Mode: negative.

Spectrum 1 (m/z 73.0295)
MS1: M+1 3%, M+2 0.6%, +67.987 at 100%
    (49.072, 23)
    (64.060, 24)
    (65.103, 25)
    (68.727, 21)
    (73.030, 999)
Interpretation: Composition C3H5O2-; not identified further. This scan alone may not settle the call. Elutes at 125 s. CE 77.

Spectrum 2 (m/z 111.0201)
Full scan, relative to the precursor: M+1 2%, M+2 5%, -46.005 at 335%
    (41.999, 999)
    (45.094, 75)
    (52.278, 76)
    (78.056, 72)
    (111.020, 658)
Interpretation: Composition C4H3N2O2-; not identified further. This scan alone may not settle the call. Elutes at 125 s. CE 77.
Fragment ions: 111.020 = C4H3N2O2- precursor; 41.999 = CNO- (loss of C3H3NO)

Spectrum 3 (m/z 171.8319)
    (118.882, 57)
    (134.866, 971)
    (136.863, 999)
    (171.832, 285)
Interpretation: Likely inorganic or metal-containing ion. This scan alone may not settle the call. Elutes at 125 s. CE 77.

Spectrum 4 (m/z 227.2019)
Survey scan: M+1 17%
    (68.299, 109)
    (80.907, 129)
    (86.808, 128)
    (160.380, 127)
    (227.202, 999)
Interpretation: Composition C14H27O2-; not identified further. This scan alone may not settle the call. Elutes at 126 s. CE 77.

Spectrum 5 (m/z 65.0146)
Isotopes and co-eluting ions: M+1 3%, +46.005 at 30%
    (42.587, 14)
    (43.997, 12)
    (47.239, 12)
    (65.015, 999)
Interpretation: Composition C3HN2-; not identified further. Another ion of the same compound would help confirm this. Elutes at 127 s. CE 77.

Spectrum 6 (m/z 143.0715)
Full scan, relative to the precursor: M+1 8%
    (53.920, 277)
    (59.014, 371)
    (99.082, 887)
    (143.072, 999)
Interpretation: Ion C7H11O3-, likely [M-H]- of C7H12O3; structure open. Elutes at 127 s. CE 77.
Fragment ions: 143.072 = C7H11O3- precursor; 99.082 = C6H11O- (loss of CO2); 59.014 = C2H3O2- (loss of C5H8O)
Chance of each structure for C7H12O3 [M-H]-: n-valeryl acetic acid, CCCCC(=O)CC(=O)O 0.08; 3-ethyl-5-oxopentanoic acid, CCC(CC=O)CC(=O)O 0.05; something else 0.87

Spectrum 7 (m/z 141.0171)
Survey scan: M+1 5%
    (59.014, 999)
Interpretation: Tentative composition C4H6NaO4-. Another ion of the same compound would help confirm this. Elutes at 128 s. CE 77.
Fragment ions: 59.014 = C2H3O2- (loss of C2H3NaO2)

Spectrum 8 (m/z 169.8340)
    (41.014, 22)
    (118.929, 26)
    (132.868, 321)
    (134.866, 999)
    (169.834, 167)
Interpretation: Likely inorganic or metal-containing ion. Elutes at 128 s. CE 77.

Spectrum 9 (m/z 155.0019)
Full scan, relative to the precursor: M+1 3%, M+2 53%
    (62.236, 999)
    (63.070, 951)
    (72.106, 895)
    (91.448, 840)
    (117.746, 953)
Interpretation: Tentative composition C3H7O5S-. This scan alone may not settle the call. Much of the strong signal is not assigned to this ion. Elutes at 129 s. CE 77.

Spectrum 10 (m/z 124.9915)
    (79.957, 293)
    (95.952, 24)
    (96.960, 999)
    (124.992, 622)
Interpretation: [M-H]- of C2H6O4S, probably Ethyl sulfate, CCOS(=O)(=O)O. Likely class: Organic sulfuric acids and derivatives. Elutes at 129 s. CE 77.
Fragment ions: 124.992 = C2H5O4S- precursor; 96.960 = HO4S- hydrogen sulfate
Chance of each structure for C2H6O4S [M-H]-: Ethyl sulfate, CCOS(=O)(=O)O 0.80; something else 0.20

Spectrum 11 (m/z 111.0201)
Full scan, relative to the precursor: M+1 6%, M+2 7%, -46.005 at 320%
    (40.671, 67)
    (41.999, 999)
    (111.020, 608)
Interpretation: Composition C4H3N2O2-; not identified further. This scan alone may not settle the call. Elutes at 129 s. CE 77.
Fragment ions: 111.020 = C4H3N2O2- precursor; 41.999 = CNO- (loss of C3H3NO)

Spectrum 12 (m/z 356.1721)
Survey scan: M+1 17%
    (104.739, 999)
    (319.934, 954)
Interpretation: Tentative composition C17H26NO7-. Another ion of the same compound would help confirm this. Much of the strong signal is not assigned to this ion. Elutes at 129 s. CE 77.

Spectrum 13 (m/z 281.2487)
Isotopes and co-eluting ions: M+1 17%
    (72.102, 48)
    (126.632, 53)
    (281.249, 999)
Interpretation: Composition C18H33O2-; not identified further. This scan alone may not settle the call. Elutes at 130 s. CE 77.

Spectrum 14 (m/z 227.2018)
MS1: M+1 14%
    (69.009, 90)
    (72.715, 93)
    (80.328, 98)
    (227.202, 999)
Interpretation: Composition C14H27O2-; not identified further. This scan alone may not settle the call. Elutes at 130 s. CE 77.

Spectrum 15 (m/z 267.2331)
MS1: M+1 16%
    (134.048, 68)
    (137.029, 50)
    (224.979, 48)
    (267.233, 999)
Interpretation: Tentative composition C17H31O2-. Elutes at 130 s. CE 77.

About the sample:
Organism: Escherichia coli
MS platform: Thermo Orbitrap Exploris 240
Strain: clinical isolate
Time: 2 h
Material: bacterial cell pellet
Treatment: untreated growth control
Sample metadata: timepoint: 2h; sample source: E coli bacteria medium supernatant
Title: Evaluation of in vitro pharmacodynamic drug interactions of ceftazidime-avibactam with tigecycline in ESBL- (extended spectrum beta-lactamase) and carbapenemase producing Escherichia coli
